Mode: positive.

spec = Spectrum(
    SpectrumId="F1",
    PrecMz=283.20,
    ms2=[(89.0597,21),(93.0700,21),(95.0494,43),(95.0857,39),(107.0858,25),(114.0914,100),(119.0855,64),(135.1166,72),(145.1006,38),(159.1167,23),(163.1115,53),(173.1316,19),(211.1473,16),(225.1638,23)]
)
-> Small ions: 119.0855 C9H11+, 114.0914 C6H12NO+, 107.0858 C8H11+, 95.0857 C7H11+, 95.0494 C6H7O+. tR 167 s.

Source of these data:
Source: Euphorbiaceae
Mass spectrometer: Q-Exactive Plus
Preparation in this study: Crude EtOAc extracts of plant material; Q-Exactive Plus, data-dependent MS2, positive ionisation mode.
Extract: ethyl acetate
Setting: New Caledonia
Material: plant crude extract
Method: Q-Exactive Plus, ddMS2, positive mode
Study: New Caledonian Euphorbiaceae part1
